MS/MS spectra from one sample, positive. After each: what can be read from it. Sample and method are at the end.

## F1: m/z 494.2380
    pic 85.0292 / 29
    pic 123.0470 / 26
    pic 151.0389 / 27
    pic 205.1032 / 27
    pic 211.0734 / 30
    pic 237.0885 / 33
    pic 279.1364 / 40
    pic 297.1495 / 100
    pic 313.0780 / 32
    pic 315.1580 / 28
The ion is C25H36NO9+. This scan alone may not settle the call. Retention time: 206 s.

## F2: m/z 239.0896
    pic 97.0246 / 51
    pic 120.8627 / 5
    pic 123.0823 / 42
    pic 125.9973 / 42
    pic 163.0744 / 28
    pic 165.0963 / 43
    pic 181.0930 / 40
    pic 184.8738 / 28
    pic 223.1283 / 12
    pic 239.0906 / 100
Tentative composition C10H16NaO5+. This ion alone may not settle the call. Much of the strong signal is not assigned to this ion. Retention time: 207 s.

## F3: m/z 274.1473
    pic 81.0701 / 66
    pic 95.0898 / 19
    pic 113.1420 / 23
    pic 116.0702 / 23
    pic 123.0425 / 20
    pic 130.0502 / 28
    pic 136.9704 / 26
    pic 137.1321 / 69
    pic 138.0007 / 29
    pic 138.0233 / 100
C13H24NO3S+; most likely C13H23NO3S as [M+H]+. No structure assigned. This scan alone may not settle the call. Retention time: 210 s.
Fragment ions: 138.0007 C6H4NOS+ (loss of C7H20O2); 137.1321 C10H17+ (loss of C3H7NO3S); 130.0502 C5H8NO3+ (loss of C8H16S); 123.0425 C7H7O2+ (loss of C6H17NOS); 116.0702 C5H10NO2+ (loss of C8H14OS); 81.0701 C6H9+ (loss of C7H15NO3S)

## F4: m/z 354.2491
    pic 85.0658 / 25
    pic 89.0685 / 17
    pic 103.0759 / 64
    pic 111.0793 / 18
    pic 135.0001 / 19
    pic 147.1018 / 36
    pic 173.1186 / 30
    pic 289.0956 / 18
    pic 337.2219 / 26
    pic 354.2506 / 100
Precursor loses NH3 to 337.2219. Candidate ion formulas, none certain: C16H36NO7+ (score 0.53, explains 47%). If right, neutral C16H32O7, [M+NH4]+. Under C16H36NO7+: main product ions: 337.2219 C16H33O7+, 173.1186 C9H17O3+, 147.1018 C7H15O3+, 111.0793 C7H11O+, 103.0759 C5H11O2+, 85.0658 C5H9O+. Retention time: 211 s.

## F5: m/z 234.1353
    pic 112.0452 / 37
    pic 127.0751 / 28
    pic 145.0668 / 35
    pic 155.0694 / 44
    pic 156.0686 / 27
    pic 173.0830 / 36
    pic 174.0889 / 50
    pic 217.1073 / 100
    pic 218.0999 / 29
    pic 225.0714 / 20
[M+NH4]+ of C10H16O5; a weak lead is Lactone G (AA-DEG), O=C1CCCCC(=O)OCCOCCO1 or something close to it. This scan alone may not settle the call. Retention time: 225 s.
Fragment ions: 217.1073 C10H17O5+ (loss of NH3); 155.0694 C8H11O3+ (loss of C2H9NO2); 127.0751 C7H11O2+ (loss of C3H9NO3)
Structure candidates for C10H16O5 [M+NH4]+, most likely first: Lactone G (AA-DEG), O=C1CCCCC(=O)OCCOCCO1 0.34; not listed 0.66

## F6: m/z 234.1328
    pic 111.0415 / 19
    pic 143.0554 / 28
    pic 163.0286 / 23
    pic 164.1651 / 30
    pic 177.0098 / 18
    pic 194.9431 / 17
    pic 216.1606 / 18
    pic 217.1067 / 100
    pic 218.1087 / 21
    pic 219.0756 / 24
The ion is C10H20NO5+. This scan alone may not settle the call. Much of the strong signal is not assigned to this ion. Retention time: 227 s.

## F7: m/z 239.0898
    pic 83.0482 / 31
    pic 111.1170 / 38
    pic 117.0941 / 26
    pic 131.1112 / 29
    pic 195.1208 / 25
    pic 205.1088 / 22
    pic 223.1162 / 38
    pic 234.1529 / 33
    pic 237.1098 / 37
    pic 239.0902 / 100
Tentative composition C10H16NaO5+. This ion alone may not settle the call. Much of the strong signal is not assigned to this ion. Retention time: 232 s.

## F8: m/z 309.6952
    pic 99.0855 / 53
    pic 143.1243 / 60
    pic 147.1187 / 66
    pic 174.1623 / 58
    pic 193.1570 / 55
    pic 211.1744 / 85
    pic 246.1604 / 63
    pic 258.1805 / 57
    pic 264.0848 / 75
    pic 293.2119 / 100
Unknown. Retention time: 233 s.

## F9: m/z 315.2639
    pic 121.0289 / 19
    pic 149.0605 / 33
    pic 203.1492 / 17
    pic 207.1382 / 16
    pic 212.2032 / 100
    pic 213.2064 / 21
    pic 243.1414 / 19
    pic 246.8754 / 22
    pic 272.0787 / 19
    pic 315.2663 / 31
The ion is C17H35N2O3+. This scan alone may not settle the call. Much of the strong signal is not assigned to this ion. Retention time: 249 s.

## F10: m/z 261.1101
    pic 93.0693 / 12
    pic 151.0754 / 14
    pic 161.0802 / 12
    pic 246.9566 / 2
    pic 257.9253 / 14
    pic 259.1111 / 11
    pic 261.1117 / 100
Tentative composition C13H18NaO4+. This scan alone may not settle the call. Retention time: 251 s.
Fragment ions: 261.1117 C13H18NaO4+ (precursor); 161.0802 C7H13O4+ (loss of C6H5Na); 151.0754 C9H11O2+ (loss of C4H7NaO2); 93.0693 C7H9+ (loss of C6H9NaO4)

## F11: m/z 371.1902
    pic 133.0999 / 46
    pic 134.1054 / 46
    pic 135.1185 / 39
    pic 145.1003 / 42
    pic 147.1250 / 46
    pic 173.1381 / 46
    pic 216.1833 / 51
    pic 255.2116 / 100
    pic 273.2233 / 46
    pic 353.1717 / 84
The ion is C19H31O5S+. This scan alone may not settle the call. Much of the strong signal is not assigned to this ion. Retention time: 262 s.

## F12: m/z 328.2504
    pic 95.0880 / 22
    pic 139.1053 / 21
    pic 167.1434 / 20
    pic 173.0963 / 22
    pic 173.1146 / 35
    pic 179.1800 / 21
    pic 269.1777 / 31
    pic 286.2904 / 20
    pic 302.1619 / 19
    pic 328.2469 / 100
Tentative composition C18H34NO4+. This scan alone may not settle the call. Much of the strong signal is not assigned to this ion. Retention time: 272 s.

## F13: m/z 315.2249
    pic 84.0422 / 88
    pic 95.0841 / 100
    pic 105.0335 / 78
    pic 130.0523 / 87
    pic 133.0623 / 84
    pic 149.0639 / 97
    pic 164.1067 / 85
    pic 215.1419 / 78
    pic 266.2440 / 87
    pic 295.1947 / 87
Tentative composition C16H31N2O4+. This scan alone may not settle the call. Retention time: 272 s.

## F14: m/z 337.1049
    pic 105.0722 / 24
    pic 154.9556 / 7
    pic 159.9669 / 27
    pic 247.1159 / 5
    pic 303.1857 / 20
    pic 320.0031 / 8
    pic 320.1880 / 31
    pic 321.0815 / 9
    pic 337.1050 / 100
Tentative composition C18H18NaO5+. This ion alone may not settle the call. Much of the strong signal is not assigned to this ion. Retention time: 274 s.

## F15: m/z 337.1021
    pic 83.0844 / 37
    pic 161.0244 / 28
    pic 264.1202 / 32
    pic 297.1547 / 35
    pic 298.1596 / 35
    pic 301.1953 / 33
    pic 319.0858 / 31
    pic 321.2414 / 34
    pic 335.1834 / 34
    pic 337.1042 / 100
Tentative composition C18H18NaO5+. This ion alone may not settle the call. Much of the strong signal is not assigned to this ion. Retention time: 290 s.

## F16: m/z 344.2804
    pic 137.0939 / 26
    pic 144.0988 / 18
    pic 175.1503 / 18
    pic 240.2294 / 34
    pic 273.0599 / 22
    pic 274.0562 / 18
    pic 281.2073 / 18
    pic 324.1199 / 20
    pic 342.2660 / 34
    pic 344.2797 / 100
Tentative composition C19H38NO4+. Retention time: 300 s.

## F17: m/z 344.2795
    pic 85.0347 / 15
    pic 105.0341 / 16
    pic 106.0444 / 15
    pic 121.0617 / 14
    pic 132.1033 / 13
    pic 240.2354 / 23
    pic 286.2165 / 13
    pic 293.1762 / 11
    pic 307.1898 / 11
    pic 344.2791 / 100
Tentative composition C19H38NO4+. This scan alone may not settle the call. Retention time: 302 s.

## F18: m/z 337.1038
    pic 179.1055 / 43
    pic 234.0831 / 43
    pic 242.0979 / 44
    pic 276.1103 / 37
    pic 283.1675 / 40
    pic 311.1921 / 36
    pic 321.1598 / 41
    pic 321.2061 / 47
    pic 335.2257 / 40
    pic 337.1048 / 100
Tentative composition C18H18NaO5+. This ion alone may not settle the call. Retention time: 303 s.

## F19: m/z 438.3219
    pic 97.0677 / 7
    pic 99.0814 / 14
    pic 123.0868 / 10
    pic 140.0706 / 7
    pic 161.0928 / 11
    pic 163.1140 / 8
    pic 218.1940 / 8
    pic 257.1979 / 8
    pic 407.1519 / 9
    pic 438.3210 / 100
Tentative composition C25H44NO5+. Retention time: 305 s.

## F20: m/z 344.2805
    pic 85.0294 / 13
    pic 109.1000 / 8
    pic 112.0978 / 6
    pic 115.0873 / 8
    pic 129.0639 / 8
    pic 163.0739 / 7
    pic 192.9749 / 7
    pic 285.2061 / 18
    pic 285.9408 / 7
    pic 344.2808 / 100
Tentative composition C19H38NO4+. Retention time: 307 s.

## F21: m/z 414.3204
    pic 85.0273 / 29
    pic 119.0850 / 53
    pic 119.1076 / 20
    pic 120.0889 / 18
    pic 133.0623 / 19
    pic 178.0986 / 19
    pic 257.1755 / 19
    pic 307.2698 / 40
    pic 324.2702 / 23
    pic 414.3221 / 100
Low-mass fragments fit 119.1076 C6H15O2+. Retention time: 321 s.

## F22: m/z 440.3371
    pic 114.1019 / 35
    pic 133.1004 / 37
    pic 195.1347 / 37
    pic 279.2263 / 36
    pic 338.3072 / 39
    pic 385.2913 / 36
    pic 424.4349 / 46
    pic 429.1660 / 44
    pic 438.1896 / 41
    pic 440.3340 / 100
Unassigned. Retention time: 324 s.

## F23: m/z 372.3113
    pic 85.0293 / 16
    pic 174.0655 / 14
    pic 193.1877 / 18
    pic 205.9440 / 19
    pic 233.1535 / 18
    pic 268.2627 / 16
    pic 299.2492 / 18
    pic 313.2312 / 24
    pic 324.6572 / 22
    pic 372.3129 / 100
Tentative composition C21H42NO4+. This scan alone may not settle the call. Much of the strong signal is not assigned to this ion. Retention time: 338 s.

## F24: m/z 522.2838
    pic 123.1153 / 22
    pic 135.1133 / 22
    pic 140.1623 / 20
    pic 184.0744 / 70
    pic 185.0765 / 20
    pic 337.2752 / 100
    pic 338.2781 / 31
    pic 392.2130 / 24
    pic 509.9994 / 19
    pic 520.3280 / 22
Tentative composition C24H45NO9P+. This scan alone may not settle the call. Retention time: 348 s.

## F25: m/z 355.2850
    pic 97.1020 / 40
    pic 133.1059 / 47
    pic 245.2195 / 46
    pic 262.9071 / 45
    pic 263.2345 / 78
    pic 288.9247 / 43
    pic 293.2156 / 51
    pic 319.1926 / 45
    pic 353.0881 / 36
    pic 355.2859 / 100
Tentative composition C21H39O4+. Much of the strong signal is not assigned to this ion. Retention time: 350 s.

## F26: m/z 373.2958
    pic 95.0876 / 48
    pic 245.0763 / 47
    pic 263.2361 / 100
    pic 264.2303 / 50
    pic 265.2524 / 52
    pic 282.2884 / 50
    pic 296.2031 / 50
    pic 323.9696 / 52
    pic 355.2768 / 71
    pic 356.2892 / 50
Tentative composition C21H41O5+. This scan alone may not settle the call. Much of the strong signal is not assigned to this ion. Retention time: 358 s.

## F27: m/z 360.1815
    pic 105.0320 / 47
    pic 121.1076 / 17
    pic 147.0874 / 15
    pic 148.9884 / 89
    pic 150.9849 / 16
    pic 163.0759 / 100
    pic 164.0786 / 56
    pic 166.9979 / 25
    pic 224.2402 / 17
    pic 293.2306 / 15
Tentative composition C20H26NO5+. Much of the strong signal is not assigned to this ion. Retention time: 371 s.

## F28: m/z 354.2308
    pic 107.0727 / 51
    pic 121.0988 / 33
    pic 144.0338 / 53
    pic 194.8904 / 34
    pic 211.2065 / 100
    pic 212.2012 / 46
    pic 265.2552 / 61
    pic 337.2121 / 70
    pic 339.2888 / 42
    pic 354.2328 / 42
Unknown. Retention time: 372 s.

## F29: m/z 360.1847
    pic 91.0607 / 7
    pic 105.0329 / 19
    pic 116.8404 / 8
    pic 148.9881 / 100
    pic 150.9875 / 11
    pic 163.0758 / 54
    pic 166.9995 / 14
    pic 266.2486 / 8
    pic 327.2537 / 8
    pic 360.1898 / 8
Tentative composition C13H30NO10+. This spectrum alone may not be enough to confirm it. Much of the strong signal is not assigned to this ion. Retention time: 373 s.

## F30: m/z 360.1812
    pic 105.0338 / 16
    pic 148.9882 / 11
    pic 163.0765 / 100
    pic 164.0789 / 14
[M+NH4]+ of C20H22O5; best candidate, uncertain: Di(propylene glycol) dibenzoate, CC(COCC(C)OC(=O)c1ccccc1)OC(=O)c1ccccc1. Class: Benzene and substituted derivatives. Retention time: 375 s.
Fragment ions: 163.0765 C10H11O2+ (loss of C10H15NO3); 105.0338 C7H5O+
Structure candidates for C20H22O5 [M+NH4]+, most likely first: Di(propylene glycol) dibenzoate, CC(COCC(C)OC(=O)c1ccccc1)OC(=O)c1ccccc1 0.62; 2-(2-benzoyloxypropoxy)propyl benzoate, CC(COC(=O)c1ccccc1)OCC(C)OC(=O)c1ccccc1 0.14; 2-(1-benzoyloxypropan-2-yloxy)propyl benzoate, CC(COC(=O)c1ccccc1)OC(C)COC(=O)c1ccccc1 0.06; 3-(3-benzoyloxypropoxy)propyl benzoate, O=C(OCCCOCCCOC(=O)c1ccccc1)c1ccccc1 0.04; not listed 0.14

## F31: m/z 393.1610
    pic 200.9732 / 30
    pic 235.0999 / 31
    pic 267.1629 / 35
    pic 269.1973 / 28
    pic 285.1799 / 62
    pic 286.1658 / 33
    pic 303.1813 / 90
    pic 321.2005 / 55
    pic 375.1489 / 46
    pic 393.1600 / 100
Precursor loses H2O to 375.1489. Retention time: 376 s.

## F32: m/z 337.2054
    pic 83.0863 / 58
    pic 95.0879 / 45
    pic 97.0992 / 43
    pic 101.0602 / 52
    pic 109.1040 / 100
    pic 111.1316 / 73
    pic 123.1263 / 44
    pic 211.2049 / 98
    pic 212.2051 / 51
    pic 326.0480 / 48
Low-mass fragments fit 83.0863 C6H11+. Retention time: 376 s.

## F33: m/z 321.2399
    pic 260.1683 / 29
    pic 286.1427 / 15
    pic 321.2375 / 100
Tentative composition C18H34NaO3+. This ion alone may not settle the call. Retention time: 382 s.

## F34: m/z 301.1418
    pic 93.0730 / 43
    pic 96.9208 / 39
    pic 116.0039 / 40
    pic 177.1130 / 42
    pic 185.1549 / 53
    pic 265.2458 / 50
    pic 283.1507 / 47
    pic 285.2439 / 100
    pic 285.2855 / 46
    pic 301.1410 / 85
Tentative composition C16H22NaO4+. This scan alone may not settle the call. Much of the strong signal is not assigned to this ion. Retention time: 392 s.

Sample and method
Species: Homo sapiens
Instrument: maXis
Sample metadata: treatment: personal products resumed; method: C18 positive ESI, maXis Q-TOF; time: week 9; material: skin swab, Armpit; clinical group: healthy
Dataset: BP-Microbiome Skin samples 12 volunteers
